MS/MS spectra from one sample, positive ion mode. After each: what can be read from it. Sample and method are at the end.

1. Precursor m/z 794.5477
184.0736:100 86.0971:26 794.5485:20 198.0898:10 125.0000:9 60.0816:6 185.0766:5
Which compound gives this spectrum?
Small ions: 86.0971 C5H12N+, 60.0816 C3H10N+. No confident formula. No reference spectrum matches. It comes off at 11.7 min.

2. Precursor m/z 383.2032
383.2043:100[C18H32NaO7+ (precursor)] 91.9308:16 103.0760:16[C5H11O2+] 81.0705:14[C6H9+] 59.0612:7 95.0860:6[C7H11+] 327.1400:4 87.0447:4[C4H7O2+] 267.1199:3[C12H20NaO5+] 157.1014:3[C12H13+] 59.0500:3[C3H7O+] 93.0705:2[C7H9+] 65.0841:2 378.2682:2 263.2356:2 175.1327:2[C9H19O3+] 189.7718:2
Best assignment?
Tentative composition C18H32NaO7+. This scan alone may not settle the call. Confidence 0.80. It comes off at 11.7 min.

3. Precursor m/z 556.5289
556.5304:100[C34H70NO4+ (precursor)] 283.2631:41[C18H35O2+] 311.2949:29[C20H39O2+] 300.2903:29[C18H38NO2+] 272.2584:27[C16H34NO2+] 59.0613:20 91.9315:14 70.0659:13[C4H8N+] 73.0292:10[C3H5O2+] 57.0709:5[C4H9+] 85.1021:5[C6H13+] 312.2988:5 284.2652:5 146.1178:4[C7H16NO2+] 87.0448:4[C4H7O2+] 273.2637:4 88.1129:3[C5H14N+] 308.9267:3 132.1020:3[C6H14NO2+] 530.6368:3 474.5788:3 95.0858:2[C7H11+]
Which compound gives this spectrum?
Tentative composition C34H70NO4+. This scan alone may not settle the call. Confidence 0.86. It comes off at 11.8 min.

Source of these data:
Organism: Homo sapiens
Mass spectrometer: Q-Exactive
Preparation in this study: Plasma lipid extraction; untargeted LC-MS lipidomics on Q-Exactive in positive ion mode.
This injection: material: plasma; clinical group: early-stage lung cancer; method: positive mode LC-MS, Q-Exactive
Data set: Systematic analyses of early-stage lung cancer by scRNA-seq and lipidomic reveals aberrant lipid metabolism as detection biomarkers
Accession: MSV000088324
